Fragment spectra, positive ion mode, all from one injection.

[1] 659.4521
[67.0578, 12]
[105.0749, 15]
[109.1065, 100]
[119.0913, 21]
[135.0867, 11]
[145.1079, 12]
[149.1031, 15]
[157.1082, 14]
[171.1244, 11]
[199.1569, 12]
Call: Low-mass fragments fit 157.1082 C6H13N4O+, 145.1079 C5H13N4O+. Elutes at 1182 s.

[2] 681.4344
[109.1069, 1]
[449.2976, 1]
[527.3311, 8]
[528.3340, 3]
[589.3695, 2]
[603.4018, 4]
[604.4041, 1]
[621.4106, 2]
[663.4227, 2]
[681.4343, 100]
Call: Tentative composition C39H62NaO8+. Elutes at 1182 s.

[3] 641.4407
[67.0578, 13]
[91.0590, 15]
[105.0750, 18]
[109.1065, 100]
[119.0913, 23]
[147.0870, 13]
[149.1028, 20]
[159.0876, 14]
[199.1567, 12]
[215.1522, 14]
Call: No confident match or formula. Elutes at 1183 s.

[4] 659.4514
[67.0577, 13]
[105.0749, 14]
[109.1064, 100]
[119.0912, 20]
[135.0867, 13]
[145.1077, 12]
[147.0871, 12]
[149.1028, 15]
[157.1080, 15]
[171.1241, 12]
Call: Low-mass fragments fit 171.1241 C7H15N4O+, 157.1080 C6H13N4O+, 145.1077 C5H13N4O+. Elutes at 1184 s.

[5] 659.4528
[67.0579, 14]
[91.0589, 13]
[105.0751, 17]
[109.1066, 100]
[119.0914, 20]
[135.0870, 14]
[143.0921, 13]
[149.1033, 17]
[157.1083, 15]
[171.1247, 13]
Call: Low-mass fragments fit 157.1083 C6H13N4O+, 143.0921 C5H11N4O+. Elutes at 1185 s.

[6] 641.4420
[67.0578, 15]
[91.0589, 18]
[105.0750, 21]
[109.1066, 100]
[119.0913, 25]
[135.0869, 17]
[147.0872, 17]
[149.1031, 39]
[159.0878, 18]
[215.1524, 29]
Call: Unassigned. Elutes at 1186 s.

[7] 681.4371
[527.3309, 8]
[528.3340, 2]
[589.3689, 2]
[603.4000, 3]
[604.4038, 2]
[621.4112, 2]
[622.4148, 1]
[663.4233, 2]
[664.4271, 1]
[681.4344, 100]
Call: Tentative composition C39H62NaO8+. Elutes at 1186 s.

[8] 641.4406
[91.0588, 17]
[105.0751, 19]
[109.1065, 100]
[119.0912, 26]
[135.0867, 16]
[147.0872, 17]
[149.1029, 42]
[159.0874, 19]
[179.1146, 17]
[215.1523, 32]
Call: No annotation. Elutes at 1187 s.

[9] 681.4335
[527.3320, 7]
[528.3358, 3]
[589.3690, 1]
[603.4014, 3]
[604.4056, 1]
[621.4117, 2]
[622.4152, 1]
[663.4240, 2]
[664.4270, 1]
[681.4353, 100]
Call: Tentative composition C39H62NaO8+. Elutes at 1188 s.

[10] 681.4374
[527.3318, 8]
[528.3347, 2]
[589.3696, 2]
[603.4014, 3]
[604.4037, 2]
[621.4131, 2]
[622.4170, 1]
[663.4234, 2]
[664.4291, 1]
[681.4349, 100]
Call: Tentative composition C39H62NaO8+. Elutes at 1189 s.

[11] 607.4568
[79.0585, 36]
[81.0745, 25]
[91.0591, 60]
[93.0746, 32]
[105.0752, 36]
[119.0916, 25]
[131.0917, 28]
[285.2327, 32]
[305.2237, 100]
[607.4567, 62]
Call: Unassigned. Elutes at 1226 s.

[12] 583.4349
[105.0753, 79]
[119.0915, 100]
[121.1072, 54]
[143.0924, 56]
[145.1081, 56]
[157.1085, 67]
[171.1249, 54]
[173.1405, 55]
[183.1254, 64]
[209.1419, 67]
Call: Tentative composition C37H59O5+. This scan alone may not settle the call. Some main peaks are unassigned, so the spectrum may be mixed. Elutes at 1229 s.

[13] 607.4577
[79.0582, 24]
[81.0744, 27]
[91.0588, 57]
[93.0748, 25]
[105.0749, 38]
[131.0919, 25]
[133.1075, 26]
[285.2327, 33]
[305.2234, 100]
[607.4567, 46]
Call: Unknown. Elutes at 1230 s.

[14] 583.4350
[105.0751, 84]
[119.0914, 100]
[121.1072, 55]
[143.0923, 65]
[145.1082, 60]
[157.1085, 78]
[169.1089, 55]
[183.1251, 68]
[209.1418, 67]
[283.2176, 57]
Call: Tentative composition C37H59O5+. This scan alone may not settle the call. Some main peaks are unassigned, so the spectrum may be mixed. Elutes at 1231 s.

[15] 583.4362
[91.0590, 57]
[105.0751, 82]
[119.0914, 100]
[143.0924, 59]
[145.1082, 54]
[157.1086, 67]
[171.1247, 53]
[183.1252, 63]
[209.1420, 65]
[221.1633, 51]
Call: Tentative composition C37H59O5+. This scan alone may not settle the call. Some main peaks are unassigned, so the spectrum may be mixed. Elutes at 1232 s.

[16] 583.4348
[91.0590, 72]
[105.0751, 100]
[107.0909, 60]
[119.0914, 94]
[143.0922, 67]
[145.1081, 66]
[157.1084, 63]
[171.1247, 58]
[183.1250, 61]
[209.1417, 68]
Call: Tentative composition C37H59O5+. This scan alone may not settle the call. Some main peaks are unassigned, so the spectrum may be mixed. Elutes at 1242 s.

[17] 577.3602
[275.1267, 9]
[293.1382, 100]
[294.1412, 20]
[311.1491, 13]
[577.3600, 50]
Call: Tentative formulas, best first: C28H54N2O8P+, score 0.18; C30H49N4O7+, score 0.09. Elutes at 1248 s.

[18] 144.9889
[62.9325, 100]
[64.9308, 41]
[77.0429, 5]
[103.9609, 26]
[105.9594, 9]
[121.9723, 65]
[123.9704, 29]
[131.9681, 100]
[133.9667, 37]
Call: Reads as inorganic or metal-containing ion. Elutes at 1403 s.

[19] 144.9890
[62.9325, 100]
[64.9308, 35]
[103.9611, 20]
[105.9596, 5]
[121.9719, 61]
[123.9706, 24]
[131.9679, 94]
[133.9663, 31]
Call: Reads as inorganic or metal-containing ion. Elutes at 1404 s.

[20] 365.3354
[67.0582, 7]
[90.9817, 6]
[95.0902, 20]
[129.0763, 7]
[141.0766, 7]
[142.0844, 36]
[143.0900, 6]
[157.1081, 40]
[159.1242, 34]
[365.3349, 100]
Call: Low-mass fragments fit 159.1242 C6H15N4O+, 157.1081 C6H13N4O+, 141.0766 C5H9N4O+. Elutes at 1420 s.

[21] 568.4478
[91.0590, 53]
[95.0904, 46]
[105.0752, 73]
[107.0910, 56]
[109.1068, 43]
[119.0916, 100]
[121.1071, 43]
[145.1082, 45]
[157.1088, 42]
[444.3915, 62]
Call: Low-mass fragments fit 145.1082 C5H13N4O+. Elutes at 1437 s.

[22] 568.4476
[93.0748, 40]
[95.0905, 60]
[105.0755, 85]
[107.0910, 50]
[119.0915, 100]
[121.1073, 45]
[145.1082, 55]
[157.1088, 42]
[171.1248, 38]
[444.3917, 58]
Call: Low-mass fragments fit 145.1082 C5H13N4O+. Elutes at 1453 s.

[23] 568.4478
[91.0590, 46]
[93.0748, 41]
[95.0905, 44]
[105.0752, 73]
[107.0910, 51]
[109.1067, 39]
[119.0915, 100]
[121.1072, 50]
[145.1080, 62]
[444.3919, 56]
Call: Low-mass fragments fit 145.1080 C5H13N4O+. Elutes at 1454 s.

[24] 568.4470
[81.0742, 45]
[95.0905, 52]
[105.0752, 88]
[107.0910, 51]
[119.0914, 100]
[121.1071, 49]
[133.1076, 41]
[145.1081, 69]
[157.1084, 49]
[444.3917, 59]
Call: Low-mass fragments fit 157.1084 C6H13N4O+, 145.1081 C5H13N4O+. Elutes at 1455 s.

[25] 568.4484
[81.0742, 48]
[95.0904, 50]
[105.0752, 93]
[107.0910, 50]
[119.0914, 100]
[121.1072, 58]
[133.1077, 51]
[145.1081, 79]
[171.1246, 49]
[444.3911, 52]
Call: Low-mass fragments fit 145.1081 C5H13N4O+. Elutes at 1457 s.

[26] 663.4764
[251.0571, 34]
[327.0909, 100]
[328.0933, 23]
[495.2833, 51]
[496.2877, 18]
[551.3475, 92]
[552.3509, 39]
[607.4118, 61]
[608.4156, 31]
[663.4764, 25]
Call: Mass differences fit C4H8 to 607.4118. Elutes at 1460 s.

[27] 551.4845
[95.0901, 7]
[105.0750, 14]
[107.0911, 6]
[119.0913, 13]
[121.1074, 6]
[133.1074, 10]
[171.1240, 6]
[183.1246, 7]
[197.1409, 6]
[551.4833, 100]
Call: Low-mass fragments fit 171.1240 C7H15N4O+. Elutes at 1466 s.

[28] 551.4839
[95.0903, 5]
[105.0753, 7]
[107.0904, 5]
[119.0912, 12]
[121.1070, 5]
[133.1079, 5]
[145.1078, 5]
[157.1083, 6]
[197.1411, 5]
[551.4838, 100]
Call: Low-mass fragments fit 157.1083 C6H13N4O+, 145.1078 C5H13N4O+. Elutes at 1468 s.

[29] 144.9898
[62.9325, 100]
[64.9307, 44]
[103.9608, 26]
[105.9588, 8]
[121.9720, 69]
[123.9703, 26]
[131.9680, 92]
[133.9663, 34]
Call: Reads as inorganic or metal-containing ion. Elutes at 1473 s.

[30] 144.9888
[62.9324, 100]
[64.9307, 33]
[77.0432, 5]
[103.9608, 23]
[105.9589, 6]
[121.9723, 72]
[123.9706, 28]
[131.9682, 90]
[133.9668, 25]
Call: Reads as inorganic or metal-containing ion. Elutes at 1475 s.

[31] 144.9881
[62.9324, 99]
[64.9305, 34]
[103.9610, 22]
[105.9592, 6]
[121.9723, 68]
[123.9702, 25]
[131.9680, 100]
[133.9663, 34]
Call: Reads as inorganic or metal-containing ion. Elutes at 1476 s.

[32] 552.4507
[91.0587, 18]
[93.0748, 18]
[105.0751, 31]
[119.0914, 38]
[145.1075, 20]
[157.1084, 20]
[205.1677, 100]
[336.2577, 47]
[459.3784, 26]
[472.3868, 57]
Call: Low-mass fragments fit 157.1084 C6H13N4O+. Elutes at 1479 s.

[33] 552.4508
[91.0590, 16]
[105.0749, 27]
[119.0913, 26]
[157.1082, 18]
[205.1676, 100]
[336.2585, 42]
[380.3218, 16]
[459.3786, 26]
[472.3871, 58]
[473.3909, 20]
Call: Low-mass fragments fit 157.1082 C6H13N4O+. Elutes at 1480 s.

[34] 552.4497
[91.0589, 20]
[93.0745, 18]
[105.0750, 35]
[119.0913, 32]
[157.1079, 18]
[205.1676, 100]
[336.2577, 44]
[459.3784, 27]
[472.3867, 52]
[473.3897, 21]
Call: Low-mass fragments fit 157.1079 C6H13N4O+. Elutes at 1482 s.

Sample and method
Organism: Pseudo-nitzschia multistriata
Mass spectrometer: Bruker Daltonics maXis series
Material: cell pellet endo-metabolites
Medium: artificial sea water
Data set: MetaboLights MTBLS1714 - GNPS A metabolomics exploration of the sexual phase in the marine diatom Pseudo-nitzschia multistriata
